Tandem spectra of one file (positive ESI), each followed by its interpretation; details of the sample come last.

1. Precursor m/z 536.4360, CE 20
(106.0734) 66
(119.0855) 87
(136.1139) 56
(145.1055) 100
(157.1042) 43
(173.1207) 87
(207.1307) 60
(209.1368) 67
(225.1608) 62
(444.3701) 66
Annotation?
Not annotated. Eluted at 7.9 min.

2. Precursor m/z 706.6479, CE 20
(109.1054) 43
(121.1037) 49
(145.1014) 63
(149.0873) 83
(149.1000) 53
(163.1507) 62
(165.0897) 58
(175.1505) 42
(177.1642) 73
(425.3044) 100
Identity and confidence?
Best ion formula, uncertain: C48H84NO2+. Some main peaks are unassigned, so the spectrum may be mixed. Eluted at 7.9 min.

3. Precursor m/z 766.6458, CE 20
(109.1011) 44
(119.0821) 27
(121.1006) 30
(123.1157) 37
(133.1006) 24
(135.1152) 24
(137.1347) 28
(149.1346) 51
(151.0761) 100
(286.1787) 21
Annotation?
Best ion formula, uncertain: C53H84NO2+. (p = 0.85). Eluted at 7.9 min.
Assigned peaks: m/z 109.1011 C8H13+; m/z 121.1006 C9H13+; m/z 123.1157 C9H15+; m/z 133.1006 C10H13+; m/z 135.1152 C10H15+; m/z 151.0761 C9H11O2+; m/z 286.1787 C18H24NO2+

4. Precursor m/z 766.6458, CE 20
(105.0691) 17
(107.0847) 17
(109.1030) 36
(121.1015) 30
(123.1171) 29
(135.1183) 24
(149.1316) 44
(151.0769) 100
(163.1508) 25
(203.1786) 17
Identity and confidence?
Likely formula C53H80O2 ([M+NH4]+, ion C53H84NO2+). (p = 0.82). Eluted at 7.9 min.
Assigned peaks: m/z 105.0691 C8H9+; m/z 107.0847 C8H11+; m/z 109.1030 C8H13+; m/z 121.1015 C9H13+; m/z 123.1171 C9H15+; m/z 135.1183 C10H15+; m/z 149.1316 C11H17+; m/z 151.0769 C9H11O2+; m/z 203.1786 C15H23+
Possible structures for C53H80O2 [M+NH4]+ (probability): Plastoquinone, CC(C)=CCCC(C)=CCCC(C)=CCCC(C)=CCCC(C)=CCCC(C)=CCCC(C)=CCCC(C)=CCCC(C)=CCC1=CC(=O)C(C)=C(C)C1=O 46%; CC(C)=CCCC(C)=CCCC(C)=CCCC(C)=CCCC(C)=CCCC=C(C)CCC(C)=CCCC(C)=CCCC(C)=CCC1=CC(=O)C(C)=C(C)C1=O 4%; something else 50%

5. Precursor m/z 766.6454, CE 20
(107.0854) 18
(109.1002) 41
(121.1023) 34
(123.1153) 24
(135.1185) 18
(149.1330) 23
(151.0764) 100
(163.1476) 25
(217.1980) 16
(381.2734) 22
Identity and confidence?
Likely formula C53H80O2 ([M+NH4]+, ion C53H84NO2+). A better scan would help confirm this. (p = 0.79). Eluted at 7.9 min.
Assigned peaks: m/z 107.0854 C8H11+; m/z 109.1002 C8H13+; m/z 121.1023 C9H13+; m/z 123.1153 C9H15+; m/z 135.1185 C10H15+; m/z 149.1330 C11H17+; m/z 151.0764 C9H11O2+; m/z 163.1476 C12H19+
Possible structures for C53H80O2 [M+NH4]+ (probability): Plastoquinone, CC(C)=CCCC(C)=CCCC(C)=CCCC(C)=CCCC(C)=CCCC(C)=CCCC(C)=CCCC(C)=CCCC(C)=CCC1=CC(=O)C(C)=C(C)C1=O 33%; CC(C)=CCCC(C)=CCCC(C)=CCCC(C)=CCCC(C)=CCCC=C(C)CCC(C)=CCCC(C)=CCCC(C)=CCC1=CC(=O)C(C)=C(C)C1=O 3%; something else 64%

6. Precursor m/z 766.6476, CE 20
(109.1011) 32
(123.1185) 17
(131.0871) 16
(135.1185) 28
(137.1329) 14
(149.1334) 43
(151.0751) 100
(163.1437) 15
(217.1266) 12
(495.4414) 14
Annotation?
Likely formula C53H80O2 ([M+NH4]+, ion C53H84NO2+). A better scan would help confirm this. (p = 0.79). Eluted at 7.9 min.
Assigned peaks: m/z 109.1011 C8H13+; m/z 123.1185 C9H15+; m/z 131.0871 C10H11+; m/z 135.1185 C10H15+; m/z 137.1329 C10H17+; m/z 149.1334 C11H17+; m/z 151.0751 C9H11O2+
Possible structures for C53H80O2 [M+NH4]+ (probability): Plastoquinone, CC(C)=CCCC(C)=CCCC(C)=CCCC(C)=CCCC(C)=CCCC(C)=CCCC(C)=CCCC(C)=CCCC(C)=CCC1=CC(=O)C(C)=C(C)C1=O 33%; CC(C)=CCCC(C)=CCCC(C)=CCCC(C)=CCCC(C)=CCCC=C(C)CCC(C)=CCCC(C)=CCCC(C)=CCC1=CC(=O)C(C)=C(C)C1=O 3%; something else 64%

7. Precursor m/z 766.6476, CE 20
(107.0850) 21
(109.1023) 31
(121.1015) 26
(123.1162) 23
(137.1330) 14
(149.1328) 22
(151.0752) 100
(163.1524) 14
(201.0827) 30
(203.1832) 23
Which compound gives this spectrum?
Likely formula C53H80O2 ([M+NH4]+, ion C53H84NO2+). A better scan would help confirm this. (p = 0.79). Eluted at 7.9 min.
Assigned peaks: m/z 107.0850 C8H11+; m/z 109.1023 C8H13+; m/z 121.1015 C9H13+; m/z 123.1162 C9H15+; m/z 137.1330 C10H17+; m/z 149.1328 C11H17+; m/z 151.0752 C9H11O2+
Possible structures for C53H80O2 [M+NH4]+ (probability): Plastoquinone, CC(C)=CCCC(C)=CCCC(C)=CCCC(C)=CCCC(C)=CCCC(C)=CCCC(C)=CCCC(C)=CCCC(C)=CCC1=CC(=O)C(C)=C(C)C1=O 33%; CC(C)=CCCC(C)=CCCC(C)=CCCC(C)=CCCC(C)=CCCC=C(C)CCC(C)=CCCC(C)=CCCC(C)=CCC1=CC(=O)C(C)=C(C)C1=O 3%; something else 64%

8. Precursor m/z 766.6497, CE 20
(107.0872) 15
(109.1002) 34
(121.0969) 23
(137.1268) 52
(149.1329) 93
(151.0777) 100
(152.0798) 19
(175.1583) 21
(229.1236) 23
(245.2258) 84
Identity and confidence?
Best ion formula, uncertain: C53H84NO2+. A better scan would help confirm this. Eluted at 7.9 min.

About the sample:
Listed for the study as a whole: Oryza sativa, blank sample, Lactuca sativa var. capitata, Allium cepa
Acquired on: Waters Xevo G2 Q-Tof
Sample metadata: organism: Benincasa hispida; tissue: pericarp
Dataset: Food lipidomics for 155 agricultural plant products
